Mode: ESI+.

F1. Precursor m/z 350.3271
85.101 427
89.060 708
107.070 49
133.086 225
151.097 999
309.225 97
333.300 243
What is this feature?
[M+NH4]+ of C19H40O4; a weak lead is 2-[2-(2-tridecoxyethoxy)ethoxy]ethanol, CCCCCCCCCCCCCOCCOCCOCCO or something close to it. Likely class: Organooxygen compounds. (p = 0.57). Observed at 653 s.
Possible structures for C19H40O4 [M+NH4]+ (probability): 2-[2-(2-tridecoxyethoxy)ethoxy]ethanol, CCCCCCCCCCCCCOCCOCCOCCO, p=0.57 | other, p=0.43
Assigned peaks: m/z 85.101 C6H13+ | m/z 107.070 C4H11O3+ | m/z 151.097 C6H15O4+ | m/z 333.300 C19H41O4+ (NH3 lost)

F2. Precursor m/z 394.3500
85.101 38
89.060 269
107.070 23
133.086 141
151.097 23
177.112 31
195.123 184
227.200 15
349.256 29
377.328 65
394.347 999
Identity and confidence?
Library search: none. Formula: undetermined. Low-mass fragments fit 151.097 C6H15O4+, 133.086 C6H13O3+, 107.070 C4H11O3+, 89.060 C4H9O2+, 85.101 C6H13+. Observed at 670 s.

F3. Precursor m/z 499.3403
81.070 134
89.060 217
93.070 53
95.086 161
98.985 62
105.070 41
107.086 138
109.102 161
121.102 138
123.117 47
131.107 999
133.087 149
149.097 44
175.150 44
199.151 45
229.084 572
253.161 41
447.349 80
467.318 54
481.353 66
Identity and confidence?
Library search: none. Formula: undetermined. Low-mass fragments fit 133.087 C6H13O3+, 131.107 C7H15O2+, 121.102 C9H13+, 109.102 C8H13+, 107.086 C8H11+, 95.086 C7H11+, 93.070 C7H9+, 89.060 C4H9O2+, 81.070 C6H9+. Observed at 665 s.

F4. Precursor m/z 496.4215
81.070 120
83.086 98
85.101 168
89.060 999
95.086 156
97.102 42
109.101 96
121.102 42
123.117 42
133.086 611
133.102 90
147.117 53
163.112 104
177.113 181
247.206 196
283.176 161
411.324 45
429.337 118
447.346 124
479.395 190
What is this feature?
[M+NH4]+ of C26H54O7; a weak lead is 3,6,9,12,15,18-Hexaoxadotriacontan-1-ol, CCCCCCCCCCCCCCOCCOCCOCCOCCOCCOCCO or something close to it. A better scan would help confirm this. (p = 0.50). Observed at 681 s.
Possible structures for C26H54O7 [M+NH4]+ (probability): 3,6,9,12,15,18-Hexaoxadotriacontan-1-ol, CCCCCCCCCCCCCCOCCOCCOCCOCCOCCOCCO, p=0.24 | other, p=0.76
Assigned peaks: m/z 81.070 C6H9+ | m/z 83.086 C6H11+ | m/z 85.101 C6H13+ | m/z 95.086 C7H11+ | m/z 97.102 C7H13+ | m/z 109.101 C8H13+ | m/z 121.102 C9H13+ | m/z 123.117 C9H15+ | m/z 133.102 C10H13+ | m/z 147.117 C11H15+ | m/z 163.112 C11H15O+ | m/z 247.206 C17H27O+ | m/z 283.176 C12H27O7+ | m/z 479.395 C26H55O7+ (NH3 lost)

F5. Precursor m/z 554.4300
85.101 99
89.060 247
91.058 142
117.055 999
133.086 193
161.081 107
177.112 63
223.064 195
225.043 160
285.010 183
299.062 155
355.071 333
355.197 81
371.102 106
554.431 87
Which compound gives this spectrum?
[M+NH4]+ of C28H56O9; probably CCCCCCCCCCCCCOCCOCCOCCOCCOCCOCCOCC(=O)OC or a near isomer. Likely class: Carboxylic acids and derivatives. (p = 0.71). Observed at 673 s.
Possible structures for C28H56O9 [M+NH4]+ (probability): CCCCCCCCCCCCCOCCOCCOCCOCCOCCOCCOCC(=O)OC, p=0.71 | other, p=0.29
Assigned peaks: m/z 85.101 C6H13+ | m/z 89.060 C4H9O2+ | m/z 117.055 C5H9O3+ | m/z 133.086 C6H13O3+ | m/z 161.081 C7H13O4+ | m/z 177.112 C8H17O4+ | m/z 355.197 C15H31O9+ | m/z 554.431 C28H60NO9+ precursor

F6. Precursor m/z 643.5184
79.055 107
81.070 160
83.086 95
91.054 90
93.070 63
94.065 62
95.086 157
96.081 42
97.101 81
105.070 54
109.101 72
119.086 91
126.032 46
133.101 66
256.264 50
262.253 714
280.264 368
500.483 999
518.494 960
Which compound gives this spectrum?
Likely formula C36H71N2O5P ([M+H]+, ion C36H72N2O5P+). (p = 0.71). Observed at 636 s.
Possible structures for C36H71N2O5P [M+H]+ (probability): CCCCCCCCCC=CCCC=CC(O)C(COP(=O)(O)CCN)NC(=O)CCCCCCCCCCCCCCC, p=0.46 | other, p=0.54
Assigned peaks: m/z 79.055 C6H7+ | m/z 81.070 C6H9+ | m/z 83.086 C6H11+ | m/z 91.054 C7H7+ | m/z 93.070 C7H9+ | m/z 94.065 C6H8N+ | m/z 95.086 C7H11+ | m/z 96.081 C6H10N+ | m/z 97.101 C7H13+ | m/z 105.070 C8H9+ | m/z 109.101 C8H13+ | m/z 119.086 C9H11+ | m/z 126.032 C2H9NO3P+ | m/z 133.101 C10H13+ | m/z 256.264 C16H34NO+ | m/z 262.253 C18H32N+ | m/z 280.264 C18H34NO+ | m/z 500.483 C34H62NO+ | m/z 518.494 C34H64NO2+

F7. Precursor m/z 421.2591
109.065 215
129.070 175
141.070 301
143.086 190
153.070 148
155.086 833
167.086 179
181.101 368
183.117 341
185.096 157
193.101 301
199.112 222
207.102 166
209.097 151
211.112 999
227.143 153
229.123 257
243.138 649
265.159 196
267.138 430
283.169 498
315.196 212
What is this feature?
Likely formula C24H36O6 ([M+H]+, ion C24H37O6+). A better scan would help confirm this. (p = 0.72). Observed at 626 s.
Assigned peaks: m/z 109.065 C7H9O+ | m/z 129.070 C10H9+ | m/z 141.070 C11H9+ | m/z 143.086 C11H11+ | m/z 153.070 C12H9+ | m/z 155.086 C12H11+ | m/z 167.086 C13H11+ | m/z 181.101 C14H13+ | m/z 183.117 C14H15+ | m/z 185.096 C13H13O+ | m/z 193.101 C15H13+ | m/z 199.112 C14H15O+ | m/z 207.102 C12H15O3+ | m/z 209.097 C15H13O+ | m/z 211.112 C15H15O+ | m/z 227.143 C16H19O+ | m/z 229.123 C15H17O2+ | m/z 243.138 C16H19O2+ | m/z 315.196 C20H27O3+

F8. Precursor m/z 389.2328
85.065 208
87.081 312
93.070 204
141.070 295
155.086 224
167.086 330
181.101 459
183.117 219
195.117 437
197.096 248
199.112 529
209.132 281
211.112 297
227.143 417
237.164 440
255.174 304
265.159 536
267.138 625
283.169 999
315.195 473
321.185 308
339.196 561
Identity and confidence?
Best ion formula, uncertain: C23H33O5+. (p = 0.84). Observed at 610 s.
Assigned peaks: m/z 85.065 C5H9O+ | m/z 87.081 C5H11O+ | m/z 93.070 C7H9+ | m/z 141.070 C11H9+ | m/z 155.086 C12H11+ | m/z 167.086 C13H11+ | m/z 181.101 C14H13+ | m/z 183.117 C14H15+ | m/z 195.117 C15H15+ | m/z 197.096 C14H13O+ | m/z 199.112 C14H15O+ | m/z 209.132 C16H17+ | m/z 211.112 C15H15O+ | m/z 227.143 C16H19O+ | m/z 237.164 C18H21+ | m/z 255.174 C18H23O+ | m/z 283.169 C19H23O2+ | m/z 315.195 C20H27O3+ (C3H6O2 lost) | m/z 321.185 C22H25O2+ (CH8O3 lost) | m/z 339.196 C22H27O3+ (CH6O2 lost)

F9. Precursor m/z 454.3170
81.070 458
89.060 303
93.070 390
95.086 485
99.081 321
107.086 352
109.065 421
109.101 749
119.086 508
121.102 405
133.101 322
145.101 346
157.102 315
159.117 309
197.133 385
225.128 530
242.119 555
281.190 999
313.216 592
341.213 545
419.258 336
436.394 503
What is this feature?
The ion is C25H44NO6+. (p = 0.99). Observed at 649 s.
Assigned peaks: m/z 81.070 C6H9+ | m/z 93.070 C7H9+ | m/z 95.086 C7H11+ | m/z 99.081 C6H11O+ | m/z 107.086 C8H11+ | m/z 109.065 C7H9O+ | m/z 109.101 C8H13+ | m/z 119.086 C9H11+ | m/z 121.102 C9H13+ | m/z 133.101 C10H13+ | m/z 145.101 C11H13+ | m/z 157.102 C12H13+ | m/z 159.117 C12H15+ | m/z 197.133 C15H17+ | m/z 225.128 C16H17O+ | m/z 242.119 C15H16NO2+

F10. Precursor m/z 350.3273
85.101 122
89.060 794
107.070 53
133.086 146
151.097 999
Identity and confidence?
[M+NH4]+ of C19H40O4; a weak lead is 2-[2-(2-tridecoxyethoxy)ethoxy]ethanol, CCCCCCCCCCCCCOCCOCCOCCO or something close to it. Likely class: Organooxygen compounds. (p = 0.50). Observed at 665 s.
Possible structures for C19H40O4 [M+NH4]+ (probability): 2-[2-(2-tridecoxyethoxy)ethoxy]ethanol, CCCCCCCCCCCCCOCCOCCOCCO, p=0.50 | 2-[2-(2-tridecan-2-yloxyethoxy)ethoxy]ethanol, CCCCCCCCCCCC(C)OCCOCCOCCO, p=0.09 | other, p=0.41
Assigned peaks: m/z 85.101 C6H13+ | m/z 107.070 C4H11O3+ | m/z 151.097 C6H15O4+

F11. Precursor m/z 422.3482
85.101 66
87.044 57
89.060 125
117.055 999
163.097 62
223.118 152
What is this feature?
[M+NH4]+ of C22H44O6; a weak lead is methyl 2-[2-[2-(2-tridecoxyethoxy)ethoxy]ethoxy]acetate, CCCCCCCCCCCCCOCCOCCOCCOCC(=O)OC or something close to it. Likely class: Carboxylic acids and derivatives. (p = 0.62). Observed at 680 s.
Possible structures for C22H44O6 [M+NH4]+ (probability): methyl 2-[2-[2-(2-tridecoxyethoxy)ethoxy]ethoxy]acetate, CCCCCCCCCCCCCOCCOCCOCCOCC(=O)OC, p=0.62 | other, p=0.38
Assigned peaks: m/z 85.101 C6H13+ | m/z 87.044 C4H7O2+ | m/z 117.055 C5H9O3+ | m/z 163.097 C7H15O4+ | m/z 223.118 C9H19O6+

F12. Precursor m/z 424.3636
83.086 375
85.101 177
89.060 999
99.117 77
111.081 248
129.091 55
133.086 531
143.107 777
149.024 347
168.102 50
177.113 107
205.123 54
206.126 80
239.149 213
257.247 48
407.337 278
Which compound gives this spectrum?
[M+NH4]+ of C22H46O6; probably Laureth-5, CCCCCCCCCCCCOCCOCCOCCOCCOCCO or a near isomer. Likely class: Organooxygen compounds. (p = 0.79). Observed at 655 s.
Possible structures for C22H46O6 [M+NH4]+ (probability): Laureth-5, CCCCCCCCCCCCOCCOCCOCCOCCOCCO, p=0.28 | other, p=0.72
Assigned peaks: m/z 83.086 C6H11+ | m/z 85.101 C6H13+ | m/z 99.117 C7H15+ | m/z 111.081 C7H11O+ | m/z 129.091 C7H13O2+ | m/z 143.107 C8H15O2+ | m/z 168.102 C9H14NO2+ | m/z 239.149 C10H23O6+ | m/z 407.337 C22H47O6+ (NH3 lost)

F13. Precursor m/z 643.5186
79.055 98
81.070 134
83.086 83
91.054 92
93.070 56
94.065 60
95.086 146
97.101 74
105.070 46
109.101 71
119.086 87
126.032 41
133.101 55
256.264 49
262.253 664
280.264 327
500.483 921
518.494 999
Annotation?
Likely formula C36H71N2O5P ([M+H]+, ion C36H72N2O5P+). (p = 0.71). Observed at 648 s.
Possible structures for C36H71N2O5P [M+H]+ (probability): CCCCCCCCCC=CCCC=CC(O)C(COP(=O)(O)CCN)NC(=O)CCCCCCCCCCCCCCC, p=0.46 | other, p=0.54
Assigned peaks: m/z 79.055 C6H7+ | m/z 81.070 C6H9+ | m/z 83.086 C6H11+ | m/z 91.054 C7H7+ | m/z 93.070 C7H9+ | m/z 94.065 C6H8N+ | m/z 95.086 C7H11+ | m/z 97.101 C7H13+ | m/z 105.070 C8H9+ | m/z 109.101 C8H13+ | m/z 119.086 C9H11+ | m/z 126.032 C2H9NO3P+ | m/z 133.101 C10H13+ | m/z 256.264 C16H34NO+ | m/z 262.253 C18H32N+ | m/z 280.264 C18H34NO+ | m/z 500.483 C34H62NO+ | m/z 518.494 C34H64NO2+

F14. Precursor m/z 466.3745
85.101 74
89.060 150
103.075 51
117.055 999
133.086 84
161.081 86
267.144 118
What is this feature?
[M+NH4]+ of C24H48O7; a weak lead is CCCCCCCCCCCCCOCCOCCOCCOCCOCC(=O)OC or something close to it. Likely class: Carboxylic acids and derivatives. (p = 0.62). Observed at 679 s.
Possible structures for C24H48O7 [M+NH4]+ (probability): CCCCCCCCCCCCCOCCOCCOCCOCCOCC(=O)OC, p=0.62 | other, p=0.38
Assigned peaks: m/z 85.101 C6H13+ | m/z 103.075 C5H11O2+ | m/z 117.055 C5H9O3+ | m/z 161.081 C7H13O4+ | m/z 267.144 C11H23O7+

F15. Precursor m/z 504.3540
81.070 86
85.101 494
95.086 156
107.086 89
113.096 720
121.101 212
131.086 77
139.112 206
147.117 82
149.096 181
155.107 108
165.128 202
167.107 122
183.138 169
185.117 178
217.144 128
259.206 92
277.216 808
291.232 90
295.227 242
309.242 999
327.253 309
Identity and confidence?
Likely formula C26H46O8 ([M+NH4]+, ion C26H50NO8+). (p = 0.88). Observed at 625 s.
Assigned peaks: m/z 81.070 C6H9+ | m/z 85.101 C6H13+ | m/z 95.086 C7H11+ | m/z 107.086 C8H11+ | m/z 113.096 C7H13O+ | m/z 121.101 C9H13+ | m/z 131.086 C10H11+ | m/z 139.112 C9H15O+ | m/z 147.117 C11H15+ | m/z 149.096 C10H13O+ | m/z 155.107 C9H15O2+ | m/z 165.128 C11H17O+ | m/z 167.107 C10H15O2+ | m/z 183.138 C11H19O2+ | m/z 185.117 C10H17O3+ | m/z 217.144 C11H21O4+ | m/z 259.206 C18H27O+ | m/z 277.216 C18H29O2+ | m/z 295.227 C18H31O3+ | m/z 309.242 C19H33O3+ | m/z 327.253 C19H35O4+

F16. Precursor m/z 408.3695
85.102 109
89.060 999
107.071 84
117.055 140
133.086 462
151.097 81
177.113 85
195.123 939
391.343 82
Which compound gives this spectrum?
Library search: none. Formula: undetermined. Low-mass fragments fit 151.097 C6H15O4+, 133.086 C6H13O3+, 117.055 C5H9O3+, 107.071 C4H11O3+, 89.060 C4H9O2+, 85.102 C6H13+. Observed at 675 s.

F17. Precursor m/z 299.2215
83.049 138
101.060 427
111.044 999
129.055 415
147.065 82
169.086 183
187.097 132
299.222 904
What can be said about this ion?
Likely formula C17H30O4 ([M+H]+, ion C17H31O4+). Likely class: Fatty Acyls. (p = 0.77). Observed at 617 s.
Possible structures for C17H30O4 [M+H]+ (probability): C=CCOC(=O)CCCCC(=O)OCCCCCCCC (in silico), p=0.11 | other, p=0.89
Assigned peaks: m/z 83.049 C5H7O+ | m/z 101.060 C5H9O2+ | m/z 111.044 C6H7O2+ | m/z 129.055 C6H9O3+ | m/z 147.065 C6H11O4+ | m/z 169.086 C9H13O3+ | m/z 187.097 C9H15O4+ | m/z 299.222 C17H31O4+ precursor

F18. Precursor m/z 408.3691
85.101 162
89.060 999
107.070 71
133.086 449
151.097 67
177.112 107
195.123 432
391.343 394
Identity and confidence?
[M+NH4]+ of C22H46O5; a weak lead is 2-[2-[2-(2-tetradecoxyethoxy)ethoxy]ethoxy]ethanol, CCCCCCCCCCCCCCOCCOCCOCCOCCO or something close to it. Likely class: Organooxygen compounds. (p = 0.69). Observed at 681 s.
Possible structures for C22H46O5 [M+NH4]+ (probability): 2-[2-[2-(2-tetradecoxyethoxy)ethoxy]ethoxy]ethanol, CCCCCCCCCCCCCCOCCOCCOCCOCCO, p=0.69 | other, p=0.31
Assigned peaks: m/z 85.101 C6H13+ | m/z 107.070 C4H11O3+ | m/z 151.097 C6H15O4+ | m/z 195.123 C8H19O5+ | m/z 391.343 C22H47O5+ (NH3 lost)

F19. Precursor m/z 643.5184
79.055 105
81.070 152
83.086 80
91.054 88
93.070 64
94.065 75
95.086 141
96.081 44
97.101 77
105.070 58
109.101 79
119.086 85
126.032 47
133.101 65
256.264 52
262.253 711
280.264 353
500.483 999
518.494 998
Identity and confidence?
Likely formula C36H71N2O5P ([M+H]+, ion C36H72N2O5P+). (p = 0.72). Observed at 642 s.
Possible structures for C36H71N2O5P [M+H]+ (probability): CCCCCCCCCC=CCCC=CC(O)C(COP(=O)(O)CCN)NC(=O)CCCCCCCCCCCCCCC, p=0.47 | other, p=0.53
Assigned peaks: m/z 79.055 C6H7+ | m/z 81.070 C6H9+ | m/z 83.086 C6H11+ | m/z 91.054 C7H7+ | m/z 93.070 C7H9+ | m/z 94.065 C6H8N+ | m/z 95.086 C7H11+ | m/z 96.081 C6H10N+ | m/z 97.101 C7H13+ | m/z 105.070 C8H9+ | m/z 109.101 C8H13+ | m/z 119.086 C9H11+ | m/z 126.032 C2H9NO3P+ | m/z 133.101 C10H13+ | m/z 256.264 C16H34NO+ | m/z 262.253 C18H32N+ | m/z 280.264 C18H34NO+ | m/z 500.483 C34H62NO+ | m/z 518.494 C34H64NO2+

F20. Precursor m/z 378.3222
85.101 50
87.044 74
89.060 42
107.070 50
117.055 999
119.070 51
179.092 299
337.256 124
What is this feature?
[M+NH4]+ of C20H40O5; a weak lead is methyl 2-[2-(2-tridecoxyethoxy)ethoxy]acetate, CCCCCCCCCCCCCOCCOCCOCC(=O)OC or something close to it. (p = 0.54). Observed at 679 s.
Possible structures for C20H40O5 [M+NH4]+ (probability): methyl 2-[2-(2-tridecoxyethoxy)ethoxy]acetate, CCCCCCCCCCCCCOCCOCCOCC(=O)OC, p=0.54 | other, p=0.46
Assigned peaks: m/z 85.101 C6H13+ | m/z 87.044 C4H7O2+ | m/z 107.070 C4H11O3+ | m/z 117.055 C5H9O3+ | m/z 119.070 C5H11O3+ | m/z 179.092 C7H15O5+

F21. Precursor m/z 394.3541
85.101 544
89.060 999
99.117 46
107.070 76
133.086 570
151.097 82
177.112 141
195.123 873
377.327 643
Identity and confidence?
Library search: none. Formula: undetermined. Neutral losses: NH3 to 377.327. Low-mass fragments fit 133.086 C6H13O3+, 107.070 C4H11O3+, 89.060 C4H9O2+, 85.101 C6H13+. Observed at 651 s.

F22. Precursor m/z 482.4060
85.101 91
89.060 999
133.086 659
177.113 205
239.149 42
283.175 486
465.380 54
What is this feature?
Likely formula C25H52O7 ([M+NH4]+, ion C25H56NO7+). Likely class: Organooxygen compounds. (p = 0.87). Observed at 663 s.
Possible structures for C25H52O7 [M+NH4]+ (probability): CCCCCCCCCCCCCOCCOCCOCCOCCOCCOCCO, p=0.27 | CCCCCCCCCCCC(C)OCCOCCOCCOCCOCCOCCO (in silico), p=0.08 | other, p=0.65
Assigned peaks: m/z 85.101 C6H13+ | m/z 239.149 C10H23O6+ | m/z 283.175 C12H27O7+ | m/z 465.380 C25H53O7+ (NH3 lost)

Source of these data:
Source given for the study: environmental samples
Instrument: Q Exactive
Preparation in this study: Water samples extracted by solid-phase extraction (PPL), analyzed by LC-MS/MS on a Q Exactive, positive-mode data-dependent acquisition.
Setting: coral reef, Moorea
Material: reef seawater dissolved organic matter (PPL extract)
Extract: solid-phase extraction (PPL)
Project: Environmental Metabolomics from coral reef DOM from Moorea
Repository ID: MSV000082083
